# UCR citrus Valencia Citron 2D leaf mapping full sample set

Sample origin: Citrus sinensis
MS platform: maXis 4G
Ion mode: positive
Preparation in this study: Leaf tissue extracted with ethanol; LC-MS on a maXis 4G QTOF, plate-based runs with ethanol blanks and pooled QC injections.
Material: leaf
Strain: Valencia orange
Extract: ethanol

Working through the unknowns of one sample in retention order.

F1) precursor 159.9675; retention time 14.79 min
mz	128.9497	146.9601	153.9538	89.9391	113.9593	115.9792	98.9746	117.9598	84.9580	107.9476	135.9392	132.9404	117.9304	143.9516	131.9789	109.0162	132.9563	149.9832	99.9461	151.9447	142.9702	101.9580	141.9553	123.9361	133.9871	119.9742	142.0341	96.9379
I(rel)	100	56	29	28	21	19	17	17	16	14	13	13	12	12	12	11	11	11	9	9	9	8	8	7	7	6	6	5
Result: Likely inorganic or metal-containing ion. A better scan would help confirm this. Confidence 0.69.

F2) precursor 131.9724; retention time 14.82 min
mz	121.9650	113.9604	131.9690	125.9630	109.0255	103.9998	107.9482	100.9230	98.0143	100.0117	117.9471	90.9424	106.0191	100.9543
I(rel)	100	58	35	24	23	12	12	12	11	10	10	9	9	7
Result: Likely iron adduct ion: FeC2H6NO2+. Confidence 0.97.

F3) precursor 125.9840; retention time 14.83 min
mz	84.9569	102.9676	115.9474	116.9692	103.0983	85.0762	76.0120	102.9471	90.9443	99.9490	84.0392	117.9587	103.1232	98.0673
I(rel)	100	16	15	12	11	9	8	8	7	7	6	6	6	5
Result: Likely inorganic or metal-containing ion. Confidence 0.80.

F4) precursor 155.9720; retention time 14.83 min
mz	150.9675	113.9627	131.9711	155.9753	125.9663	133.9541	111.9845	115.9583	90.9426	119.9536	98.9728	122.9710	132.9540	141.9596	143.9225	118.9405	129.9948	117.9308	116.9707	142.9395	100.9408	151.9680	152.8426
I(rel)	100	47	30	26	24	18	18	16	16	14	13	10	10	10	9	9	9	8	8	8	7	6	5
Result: Likely inorganic or metal-containing ion. A better scan would help confirm this. Confidence 0.72.

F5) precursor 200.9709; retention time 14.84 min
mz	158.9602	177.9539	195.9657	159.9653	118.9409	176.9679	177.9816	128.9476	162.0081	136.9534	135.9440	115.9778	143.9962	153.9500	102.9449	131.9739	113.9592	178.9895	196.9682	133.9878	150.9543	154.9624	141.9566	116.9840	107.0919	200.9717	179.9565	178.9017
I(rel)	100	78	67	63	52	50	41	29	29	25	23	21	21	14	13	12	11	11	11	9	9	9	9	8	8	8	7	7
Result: Likely inorganic or metal-containing ion. Confidence 0.80.

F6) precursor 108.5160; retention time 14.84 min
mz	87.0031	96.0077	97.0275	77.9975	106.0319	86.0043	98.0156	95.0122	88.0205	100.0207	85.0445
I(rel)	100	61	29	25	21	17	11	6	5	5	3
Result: Unassigned.

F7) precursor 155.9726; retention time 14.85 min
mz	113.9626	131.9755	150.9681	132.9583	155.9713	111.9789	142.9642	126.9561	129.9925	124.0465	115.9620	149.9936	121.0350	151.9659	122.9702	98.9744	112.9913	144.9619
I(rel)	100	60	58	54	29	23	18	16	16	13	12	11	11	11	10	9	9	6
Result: Likely inorganic or metal-containing ion. Confidence 0.80.

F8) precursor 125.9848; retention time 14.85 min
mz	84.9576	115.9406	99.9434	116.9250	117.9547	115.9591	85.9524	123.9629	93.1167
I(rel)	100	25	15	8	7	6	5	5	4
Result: Likely inorganic or metal-containing ion. Confidence 0.80.
